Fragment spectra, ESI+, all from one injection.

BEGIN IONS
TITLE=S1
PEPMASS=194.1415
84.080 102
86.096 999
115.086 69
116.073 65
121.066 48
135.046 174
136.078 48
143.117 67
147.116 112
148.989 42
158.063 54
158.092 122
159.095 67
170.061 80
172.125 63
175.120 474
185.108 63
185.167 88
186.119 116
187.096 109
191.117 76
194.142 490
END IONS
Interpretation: Fragments with one fitting formula: 86.096 C5H12N+. RT 1.6 min.

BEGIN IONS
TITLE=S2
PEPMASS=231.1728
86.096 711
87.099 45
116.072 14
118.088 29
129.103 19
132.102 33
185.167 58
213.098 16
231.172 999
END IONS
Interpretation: [M+H]+ of C11H22N2O3; a weak lead is H-Ile-Val-OH, CCC(C)C(N)C(=O)NC(C(=O)O)C(C)C or something close to it. Class: Carboxylic acids and derivatives. RT 1.7 min.
Assigned peaks: 86.096 C5H12N+ (loss of C6H11NO3); 118.088 C5H12NO2+ (loss of C6H11NO); 132.102 C6H14NO2+ (loss of C5H9NO); 185.167 C10H21N2O+ (loss of CH2O2); 231.172 C11H23N2O3+ precursor
Structure candidates for C11H22N2O3 [M+H]+, most likely first: H-Ile-Val-OH, CCC(C)C(N)C(=O)NC(C(=O)O)C(C)C (50%); Leucylvaline, CC(C)CC(N)C(=O)NC(C(=O)O)C(C)C (6%); none of these (44%)

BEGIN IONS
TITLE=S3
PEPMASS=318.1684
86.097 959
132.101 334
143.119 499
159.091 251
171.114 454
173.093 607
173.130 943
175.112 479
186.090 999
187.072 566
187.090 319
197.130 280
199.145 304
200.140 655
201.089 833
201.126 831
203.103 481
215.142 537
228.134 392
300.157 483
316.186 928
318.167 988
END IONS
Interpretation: Likely formula C13H23N3O6 ([M+H]+, ion C13H24N3O6+). A better scan would help confirm this. RT 1.6 min.
Assigned peaks: 86.097 C5H12N+; 143.119 C7H15N2O+ (loss of C6H9NO5); 159.091 C10H11N2+ (loss of C3H13NO6); 171.114 C8H15N2O2+ (loss of C5H9NO4); 173.093 C7H13N2O3+ (loss of C6H11NO3); 173.130 C8H17N2O2+ (loss of C5H7NO4); 187.072 C7H11N2O4+ (loss of C6H13NO2); 197.130 C10H17N2O2+ (loss of C3H7NO4); 199.145 C10H19N2O2+ (loss of C3H5NO4); 200.140 C9H18N3O2+ (loss of C4H6O4); 201.089 C8H13N2O4+ (loss of C5H11NO2); 201.126 C9H17N2O3+ (loss of C4H7NO3); 203.103 C8H15N2O4+ (loss of C5H9NO2); 228.134 C10H18N3O3+ (loss of C3H6O3); 300.157 C13H22N3O5+ (loss of H2O); 318.167 C13H24N3O6+ precursor

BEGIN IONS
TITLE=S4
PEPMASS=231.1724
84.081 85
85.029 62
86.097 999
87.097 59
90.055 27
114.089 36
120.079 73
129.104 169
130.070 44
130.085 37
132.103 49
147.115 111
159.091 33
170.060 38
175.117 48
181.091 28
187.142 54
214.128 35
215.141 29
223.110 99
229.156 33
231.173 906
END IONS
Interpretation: Likely formula C11H22N2O3 ([M+H]+, ion C11H23N2O3+). Class: Carboxylic acids and derivatives. RT 1.6 min.
Assigned peaks: 84.081 C5H10N+ (loss of C6H13NO3); 85.029 C4H5O2+ (loss of C7H18N2O); 86.097 C5H12N+ (loss of C6H11NO3); 129.104 C6H13N2O+ (loss of C5H10O2); 132.103 C6H14NO2+ (loss of C5H9NO); 147.115 C6H15N2O2+ (loss of C5H8O); 231.173 C11H23N2O3+ precursor
Structure candidates for C11H22N2O3 [M+H]+, most likely first: CCCCNCC(=O)NC(C(=O)O)C(C)C (6%); Leucylvaline, CC(C)CC(N)C(=O)NC(C(=O)O)C(C)C (4%); none of these (90%)

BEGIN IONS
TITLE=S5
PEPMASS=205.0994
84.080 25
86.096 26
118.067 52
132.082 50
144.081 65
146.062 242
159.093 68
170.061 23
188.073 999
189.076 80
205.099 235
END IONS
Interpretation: [M+H]+ of C11H12N2O2, probably Tryptophan, NC(Cc1c[nH]c2ccccc12)C(=O)O. Class: Indoles and derivatives. RT 1.6 min.
Assigned peaks: 118.067 C8H8N+ from *c1c[nH]c2ccccc12; 132.082 C9H10N+ from *Cc1c[nH]c2ccccc12; 144.081 C10H10N+ (loss of CH3NO2); 146.062 C9H8NO+ (loss of C2H5NO); 159.093 C10H11N2+ tryptophan immonium; 188.073 C11H10NO2+ (loss of NH3); 205.099 C11H13N2O2+ precursor
Structure candidates for C11H12N2O2 [M+H]+, most likely first: Tryptophan, NC(Cc1c[nH]c2ccccc12)C(=O)O (83%); none of these (17%)

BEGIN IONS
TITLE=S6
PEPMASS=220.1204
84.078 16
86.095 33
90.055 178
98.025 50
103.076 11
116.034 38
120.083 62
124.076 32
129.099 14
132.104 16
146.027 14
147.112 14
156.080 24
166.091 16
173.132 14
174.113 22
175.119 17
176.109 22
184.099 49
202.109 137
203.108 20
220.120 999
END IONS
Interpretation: [M+H]+ of C9H17NO5, probably pantothenic acid, CC(C)(CO)C(O)C(=O)NCCC(=O)O. Class: Organooxygen compounds. RT 1.7 min.
Assigned peaks: 90.055 C3H8NO2+ (loss of C6H10O3); 98.025 C4H4NO2+ (loss of C5H14O3); 103.076 C5H11O2+ from *C(O)C(C)(C)CO; 116.034 C4H6NO3+ from *C(=O)NCCC(=O)O; 120.083 C8H10N+ (loss of CH8O5); 124.076 C7H10NO+ (loss of C2H8O4); 174.113 C8H16NO3+ (loss of CH2O2); 184.099 C9H14NO3+ (loss of 2 H2O); 202.109 C9H16NO4+ (loss of H2O); 220.120 C9H18NO5+ precursor
Structure candidates for C9H17NO5 [M+H]+, most likely first: pantothenic acid, CC(C)(CO)C(O)C(=O)NCCC(=O)O (88%); none of these (12%)

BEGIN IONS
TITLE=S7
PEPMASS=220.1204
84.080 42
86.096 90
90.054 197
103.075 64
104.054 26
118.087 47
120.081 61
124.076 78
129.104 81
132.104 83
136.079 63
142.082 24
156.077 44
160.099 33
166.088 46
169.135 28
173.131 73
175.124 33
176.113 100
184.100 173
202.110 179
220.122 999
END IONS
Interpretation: Losses from the precursor: H2O to 202.110, 2 H2O to 184.100, 3 H2O to 166.088, C2H4O2 to 160.099. Fragments with one fitting formula: 132.104 C6H14NO2+, 129.104 C6H13N2O+, 118.087 C5H12NO2+, 86.096 C5H12N+, 84.080 C5H10N+. RT 1.6 min.

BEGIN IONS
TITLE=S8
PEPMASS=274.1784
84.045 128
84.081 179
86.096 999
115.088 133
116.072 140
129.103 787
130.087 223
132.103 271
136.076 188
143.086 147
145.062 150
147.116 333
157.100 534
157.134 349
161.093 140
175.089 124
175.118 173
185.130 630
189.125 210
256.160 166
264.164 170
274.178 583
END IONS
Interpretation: Likely formula C12H23N3O4 ([M+H]+, ion C12H24N3O4+). A better scan would help confirm this. RT 1.7 min.
Assigned peaks: 84.045 C4H6NO+ (loss of C8H18N2O3); 84.081 C5H10N+ (loss of C7H14N2O4); 86.096 C5H12N+ (loss of C7H12N2O4); 115.088 C5H11N2O+ (loss of C7H13NO3); 116.072 C5H10NO2+ (loss of C7H14N2O2); 129.103 C6H13N2O+ (loss of C6H11NO3); 130.087 C6H12NO2+ (loss of C6H12N2O2); 132.103 C6H14NO2+ (loss of C6H10N2O2); 136.076 C8H10NO+ (loss of C4H14N2O3); 143.086 C11H11+ (loss of CH13N3O4); 145.062 C5H9N2O3+ (loss of C7H15NO); 157.100 C7H13N2O2+ (loss of C5H11NO2); 157.134 C8H17N2O+ (loss of C4H7NO3); 161.093 C6H13N2O3+ (loss of C6H11NO); 175.089 C10H11N2O+ (loss of C2H13NO3); 185.130 C9H17N2O2+ (loss of C3H7NO2); 189.125 C8H17N2O3+ (loss of C4H7NO); 274.178 C12H24N3O4+ precursor

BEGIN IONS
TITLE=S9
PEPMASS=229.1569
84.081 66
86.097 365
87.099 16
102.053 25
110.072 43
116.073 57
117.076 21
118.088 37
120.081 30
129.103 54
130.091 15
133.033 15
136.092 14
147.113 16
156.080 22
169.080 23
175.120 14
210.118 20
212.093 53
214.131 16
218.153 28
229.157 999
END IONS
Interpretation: Likely formula C11H20N2O3 ([M+H]+, ion C11H21N2O3+). Class: Carboxylic acids and derivatives. RT 1.6 min.
Assigned peaks: 84.081 C5H10N+ (loss of C6H11NO3); 86.097 C5H12N+ (loss of C6H9NO3); 116.073 C5H10NO2+ (loss of C6H11NO); 118.088 C5H12NO2+ (loss of C6H9NO); 120.081 C8H10N+ (loss of C3H11NO3); 129.103 C6H13N2O+ (loss of C5H8O2); 147.113 C6H15N2O2+ (loss of C5H6O); 229.157 C11H21N2O3+ precursor

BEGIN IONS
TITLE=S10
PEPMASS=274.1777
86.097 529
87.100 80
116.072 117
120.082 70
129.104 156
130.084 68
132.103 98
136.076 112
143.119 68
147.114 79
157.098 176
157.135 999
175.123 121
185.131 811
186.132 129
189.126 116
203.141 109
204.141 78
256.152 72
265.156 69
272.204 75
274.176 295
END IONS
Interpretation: Likely formula C12H23N3O4 ([M+H]+, ion C12H24N3O4+). RT 1.6 min.
Assigned peaks: 86.097 C5H12N+ (loss of C7H12N2O4); 116.072 C5H10NO2+ (loss of C7H14N2O2); 120.082 C8H10N+ (loss of C4H14N2O4); 129.104 C6H13N2O+ (loss of C6H11NO3); 132.103 C6H14NO2+ (loss of C6H10N2O2); 136.076 C8H10NO+ (loss of C4H14N2O3); 143.119 C7H15N2O+ (loss of C5H9NO3); 147.114 C6H15N2O2+ (loss of C6H9NO2); 157.098 C7H13N2O2+ (loss of C5H11NO2); 157.135 C8H17N2O+ (loss of C4H7NO3); 175.123 C11H15N2+ (loss of CH9NO4); 185.131 C9H17N2O2+ (loss of C3H7NO2); 189.126 C8H17N2O3+ (loss of C4H7NO); 203.141 C9H19N2O3+ (loss of C3H5NO); 274.176 C12H24N3O4+ precursor

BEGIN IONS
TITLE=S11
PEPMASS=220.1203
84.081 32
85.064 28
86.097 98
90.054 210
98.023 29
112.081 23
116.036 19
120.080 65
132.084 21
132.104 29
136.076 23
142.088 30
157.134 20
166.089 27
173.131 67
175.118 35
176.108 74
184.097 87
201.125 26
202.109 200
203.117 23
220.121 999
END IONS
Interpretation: [M+H]+ of C9H17NO5, probably pantothenic acid, CC(C)(CO)C(O)C(=O)NCCC(=O)O. RT 1.6 min.
Assigned peaks: 84.081 C5H10N+ (loss of C4H8O5); 85.064 C5H9O+ (loss of C4H9NO4); 86.097 C5H12N+ (loss of C4H6O5); 90.054 C3H8NO2+ (loss of C6H10O3); 98.023 C4H4NO2+ (loss of C5H14O3); 116.036 C4H6NO3+ from *C(=O)NCCC(=O)O; 120.080 C8H10N+ (loss of CH8O5); 132.104 C6H14NO2+ (loss of C3H4O3); 136.076 C8H10NO+ (loss of CH8O4); 142.088 C7H12NO2+ (loss of C2H6O3); 166.089 C9H12NO2+ (loss of 3 H2O); 184.097 C9H14NO3+ (loss of 2 H2O); 202.109 C9H16NO4+ (loss of H2O); 220.121 C9H18NO5+ precursor
Structure candidates for C9H17NO5 [M+H]+, most likely first: pantothenic acid, CC(C)(CO)C(O)C(=O)NCCC(=O)O (78%); none of these (22%)

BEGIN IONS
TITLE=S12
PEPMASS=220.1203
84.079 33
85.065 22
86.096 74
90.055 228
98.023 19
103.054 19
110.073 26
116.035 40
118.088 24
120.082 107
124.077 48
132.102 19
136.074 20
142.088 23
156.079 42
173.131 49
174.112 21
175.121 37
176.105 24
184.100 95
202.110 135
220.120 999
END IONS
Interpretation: [M+H]+ of C9H17NO5, probably pantothenic acid, CC(C)(CO)C(O)C(=O)NCCC(=O)O. A better scan would help confirm this. RT 1.6 min.
Assigned peaks: 85.065 C5H9O+ (loss of C4H9NO4); 86.096 C5H12N+ (loss of C4H6O5); 90.055 C3H8NO2+ (loss of C6H10O3); 103.054 C8H7+ (loss of CH11NO5); 116.035 C4H6NO3+ from *C(=O)NCCC(=O)O; 118.088 C5H12NO2+ (loss of C4H6O3); 120.082 C8H10N+ (loss of CH8O5); 124.077 C7H10NO+ (loss of C2H8O4); 132.102 C6H14NO2+ (loss of C3H4O3); 142.088 C7H12NO2+ (loss of C2H6O3); 202.110 C9H16NO4+ (loss of H2O); 220.120 C9H18NO5+ precursor
Structure candidates for C9H17NO5 [M+H]+, most likely first: pantothenic acid, CC(C)(CO)C(O)C(=O)NCCC(=O)O (73%); none of these (27%)

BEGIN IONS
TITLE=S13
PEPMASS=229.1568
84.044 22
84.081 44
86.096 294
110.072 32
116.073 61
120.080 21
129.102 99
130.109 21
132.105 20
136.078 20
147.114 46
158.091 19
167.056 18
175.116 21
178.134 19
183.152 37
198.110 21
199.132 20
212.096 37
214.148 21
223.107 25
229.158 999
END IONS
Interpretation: Likely formula C11H20N2O3 ([M+H]+, ion C11H21N2O3+). Class: Carboxylic acids and derivatives. RT 1.6 min.
Assigned peaks: 84.044 C4H6NO+ (loss of C7H15NO2); 84.081 C5H10N+ (loss of C6H11NO3); 86.096 C5H12N+ (loss of C6H9NO3); 129.102 C6H13N2O+ (loss of C5H8O2); 147.114 C6H15N2O2+ (loss of C5H6O); 183.152 C10H19N2O+ (loss of CH2O2); 229.158 C11H21N2O3+ precursor

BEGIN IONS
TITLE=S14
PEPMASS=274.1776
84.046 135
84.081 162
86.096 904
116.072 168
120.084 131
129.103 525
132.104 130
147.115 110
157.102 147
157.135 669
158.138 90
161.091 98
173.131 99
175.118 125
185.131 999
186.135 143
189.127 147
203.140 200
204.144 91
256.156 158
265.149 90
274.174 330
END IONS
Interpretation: Likely formula C12H23N3O4 ([M+H]+, ion C12H24N3O4+). RT 1.7 min.
Assigned peaks: 84.046 C4H6NO+ (loss of C8H18N2O3); 84.081 C5H10N+ (loss of C7H14N2O4); 86.096 C5H12N+ (loss of C7H12N2O4); 116.072 C5H10NO2+ (loss of C7H14N2O2); 129.103 C6H13N2O+ (loss of C6H11NO3); 132.104 C6H14NO2+ (loss of C6H10N2O2); 147.115 C6H15N2O2+ (loss of C6H9NO2); 157.135 C8H17N2O+ (loss of C4H7NO3); 173.131 C8H17N2O2+ (loss of C4H7NO2); 185.131 C9H17N2O2+ (loss of C3H7NO2); 203.140 C9H19N2O3+ (loss of C3H5NO)

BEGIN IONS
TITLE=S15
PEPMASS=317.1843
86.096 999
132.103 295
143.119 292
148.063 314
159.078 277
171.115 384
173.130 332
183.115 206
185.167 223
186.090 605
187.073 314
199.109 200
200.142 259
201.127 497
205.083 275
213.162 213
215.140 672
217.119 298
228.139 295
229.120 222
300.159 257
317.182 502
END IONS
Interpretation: Likely formula C13H24N4O5 ([M+H]+, ion C13H25N4O5+). RT 1.6 min.
Assigned peaks: 86.096 C5H12N+; 132.103 C6H14NO2+ (loss of C7H11N3O3); 143.119 C7H15N2O+ (loss of C6H10N2O4); 159.078 C6H11N2O3+ (loss of C7H14N2O2); 171.115 C8H15N2O2+ (loss of C5H10N2O3); 173.130 C8H17N2O2+ (loss of C5H8N2O3); 183.115 C9H15N2O2+ (loss of C4H10N2O3); 185.167 C10H21N2O+ (loss of C3H4N2O4); 187.073 C7H11N2O4+ (loss of C6H14N2O); 199.109 C9H15N2O3+ (loss of C4H10N2O2); 200.142 C9H18N3O2+ (loss of C4H7NO3); 205.083 C7H13N2O5+ (loss of C6H12N2); 213.162 C11H21N2O2+ (loss of C2H4N2O3); 215.140 C10H19N2O3+ (loss of C3H6N2O2); 217.119 C9H17N2O4+ (loss of C4H8N2O); 229.120 C10H17N2O4+ (loss of C3H8N2O); 300.159 C13H22N3O5+ (loss of NH3); 317.182 C13H25N4O5+ precursor

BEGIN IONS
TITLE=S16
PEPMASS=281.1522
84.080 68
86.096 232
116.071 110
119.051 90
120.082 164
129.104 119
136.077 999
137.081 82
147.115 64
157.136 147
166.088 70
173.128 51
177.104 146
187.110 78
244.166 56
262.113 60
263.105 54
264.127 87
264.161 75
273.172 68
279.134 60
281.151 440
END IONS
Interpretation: Likely Tyrosyl-Valine, CC(C)C(NC(=O)C(N)Cc1ccc(O)cc1)C(=O)O or a close isomer (C14H20N2O4, [M+H]+). Class: Carboxylic acids and derivatives. RT 1.7 min.
Assigned peaks: 86.096 C5H12N+ (loss of C9H9NO4); 116.071 C5H10NO2+ (loss of C9H11NO2); 119.051 C8H7O+ (loss of C6H14N2O3); 120.082 C8H10N+ (loss of C6H11NO4); 129.104 C6H13N2O+ (loss of C8H8O3); 136.077 C8H10NO+ (loss of C6H11NO3); 147.115 C6H15N2O2+ (loss of C8H6O2); 157.136 C8H17N2O+ (loss of C6H4O3); 166.088 C9H12NO2+ (loss of C5H9NO2); 177.104 C10H13N2O+ (loss of C4H8O3); 187.110 C8H15N2O3+ (loss of C6H6O); 264.127 C14H18NO4+ (loss of NH3); 281.151 C14H21N2O4+ precursor
Structure candidates for C14H20N2O4 [M+H]+, most likely first: Tyrosyl-Valine, CC(C)C(NC(=O)C(N)Cc1ccc(O)cc1)C(=O)O (80%); none of these (20%)

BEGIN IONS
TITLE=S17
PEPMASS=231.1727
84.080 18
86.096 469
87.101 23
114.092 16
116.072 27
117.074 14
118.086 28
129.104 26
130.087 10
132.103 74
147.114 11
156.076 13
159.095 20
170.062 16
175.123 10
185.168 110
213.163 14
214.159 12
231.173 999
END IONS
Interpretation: Likely formula C11H22N2O3 ([M+H]+, ion C11H23N2O3+). Class: Carboxylic acids and derivatives. RT 1.8 min.
Assigned peaks: 86.096 C5H12N+ (loss of C6H11NO3); 116.072 C5H10NO2+ (loss of C6H13NO); 118.086 C5H12NO2+ (loss of C6H11NO); 129.104 C6H13N2O+ (loss of C5H10O2); 132.103 C6H14NO2+ (loss of C5H9NO); 231.173 C11H23N2O3+ precursor
Structure candidates for C11H22N2O3 [M+H]+, most likely first: CCCCNCC(=O)NC(C(=O)O)C(C)C (30%); Leucylvaline, CC(C)CC(N)C(=O)NC(C(=O)O)C(C)C (12%); H-Ile-Val-OH, CCC(C)C(N)C(=O)NC(C(=O)O)C(C)C (7%); Valylleucine, CC(C)CC(NC(=O)C(N)C(C)C)C(=O)O (4%); none of these (47%)

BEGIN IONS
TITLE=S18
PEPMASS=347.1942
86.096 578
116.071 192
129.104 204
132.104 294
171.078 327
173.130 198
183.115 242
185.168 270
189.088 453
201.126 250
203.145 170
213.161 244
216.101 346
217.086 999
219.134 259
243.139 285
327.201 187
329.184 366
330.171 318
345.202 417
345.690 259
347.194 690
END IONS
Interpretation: Likely formula C14H26N4O6 ([M+H]+, ion C14H27N4O6+). Class: Polypeptides. A better scan would help confirm this. RT 1.7 min.
Assigned peaks: 86.096 C5H12N+; 116.071 C5H10NO2+; 129.104 C6H13N2O+; 132.104 C6H14NO2+; 171.078 C7H11N2O3+ (loss of C7H16N2O3); 173.130 C8H17N2O2+ (loss of C6H10N2O4); 183.115 C9H15N2O2+ (loss of C5H12N2O4); 189.088 C7H13N2O4+ (loss of C7H14N2O2); 201.126 C9H17N2O3+ (loss of C5H10N2O3); 213.161 C11H21N2O2+ (loss of C3H6N2O4); 219.134 C9H19N2O4+ (loss of C5H8N2O2); 329.184 C14H25N4O5+ (loss of H2O); 347.194 C14H27N4O6+ precursor

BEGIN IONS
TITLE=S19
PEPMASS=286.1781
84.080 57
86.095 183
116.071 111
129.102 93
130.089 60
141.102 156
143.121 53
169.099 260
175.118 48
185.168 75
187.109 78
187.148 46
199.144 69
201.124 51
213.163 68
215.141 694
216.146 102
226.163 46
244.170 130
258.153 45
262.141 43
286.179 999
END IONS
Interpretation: Likely formula C13H23N3O4 ([M+H]+, ion C13H24N3O4+). RT 1.6 min.
Assigned peaks: 116.071 C5H10NO2+ (loss of C8H14N2O2); 129.102 C6H13N2O+ (loss of C7H11NO3); 141.102 C7H13N2O+ (loss of C6H11NO3); 169.099 C8H13N2O2+ (loss of C5H11NO2); 187.109 C8H15N2O3+ (loss of C5H9NO); 199.144 C10H19N2O2+ (loss of C3H5NO2); 201.124 C9H17N2O3+ (loss of C4H7NO); 213.163 C11H21N2O2+ (loss of C2H3NO2); 215.141 C10H19N2O3+ (loss of C3H5NO); 286.179 C13H24N3O4+ precursor
Structure candidates for C13H23N3O4 [M+H]+, most likely first: Ala-Pro-Val, CC(N)C(=O)N1CCCC1C(=O)NC(C(=O)O)C(C)C (24%); none of these (76%)

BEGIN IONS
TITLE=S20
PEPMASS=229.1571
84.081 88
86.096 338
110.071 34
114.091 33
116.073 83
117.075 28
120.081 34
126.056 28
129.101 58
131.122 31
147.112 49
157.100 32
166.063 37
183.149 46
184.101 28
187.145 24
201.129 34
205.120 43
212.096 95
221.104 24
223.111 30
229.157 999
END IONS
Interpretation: Likely formula C11H20N2O3 ([M+H]+, ion C11H21N2O3+). A better scan would help confirm this. RT 1.6 min.
Assigned peaks: 84.081 C5H10N+ (loss of C6H11NO3); 86.096 C5H12N+ (loss of C6H9NO3); 114.091 C6H12NO+ (loss of C5H9NO2); 116.073 C5H10NO2+ (loss of C6H11NO); 120.081 C8H10N+ (loss of C3H11NO3); 126.056 C6H8NO2+ (loss of C5H13NO); 183.149 C10H19N2O+ (loss of CH2O2); 187.145 C9H19N2O2+ (loss of C2H2O); 229.157 C11H21N2O3+ precursor

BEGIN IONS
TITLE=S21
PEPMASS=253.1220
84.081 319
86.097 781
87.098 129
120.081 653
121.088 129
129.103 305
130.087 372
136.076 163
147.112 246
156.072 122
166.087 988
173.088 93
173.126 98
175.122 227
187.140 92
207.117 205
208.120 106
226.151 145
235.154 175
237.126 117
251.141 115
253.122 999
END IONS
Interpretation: Likely Ser-phe, NC(CO)C(=O)NC(Cc1ccccc1)C(=O)O or a close isomer (C12H16N2O4, [M+H]+). RT 1.7 min.
Assigned peaks: 84.081 C5H10N+ (loss of C7H7NO4); 86.097 C5H12N+ (loss of C7H5NO4); 120.081 C8H10N+ (loss of C4H7NO4); 129.103 C6H13N2O+ (loss of C6H4O3); 130.087 C6H12NO2+ (loss of C6H5NO2); 136.076 C8H10NO+ (loss of C4H7NO3); 166.087 C9H12NO2+ (loss of C3H5NO2); 253.122 C12H17N2O4+ precursor
Structure candidates for C12H16N2O4 [M+H]+, most likely first: Ser-phe, NC(CO)C(=O)NC(Cc1ccccc1)C(=O)O (70%); none of these (30%)

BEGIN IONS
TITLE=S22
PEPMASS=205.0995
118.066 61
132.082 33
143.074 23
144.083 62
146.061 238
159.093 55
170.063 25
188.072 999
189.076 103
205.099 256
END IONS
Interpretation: [M+H]+ of C11H12N2O2, probably Tryptophan, NC(Cc1c[nH]c2ccccc12)C(=O)O. Class: Indoles and derivatives. RT 1.7 min.
Assigned peaks: 118.066 C8H8N+ from *c1c[nH]c2ccccc12; 144.083 C10H10N+ (loss of CH3NO2); 146.061 C9H8NO+ (loss of C2H5NO); 159.093 C10H11N2+ tryptophan immonium; 188.072 C11H10NO2+ (loss of NH3); 205.099 C11H13N2O2+ precursor
Structure candidates for C11H12N2O2 [M+H]+, most likely first: Tryptophan, NC(Cc1c[nH]c2ccccc12)C(=O)O (84%); none of these (16%)

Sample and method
Source: Mus musculus
Mass spectrometer: maXis
Study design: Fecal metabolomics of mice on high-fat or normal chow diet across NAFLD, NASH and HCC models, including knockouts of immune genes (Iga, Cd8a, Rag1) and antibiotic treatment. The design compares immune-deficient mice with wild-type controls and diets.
Strain: C57Bl/6
Treatment: high-fat diet
Antibiotics: none
Time: 11 months
Extract: ethanol-water (9:1)
Health: NASH, HCC, CD8KO
Material: feces
Method: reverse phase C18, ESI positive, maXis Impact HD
Genotype: Cd8a knockout
Dataset: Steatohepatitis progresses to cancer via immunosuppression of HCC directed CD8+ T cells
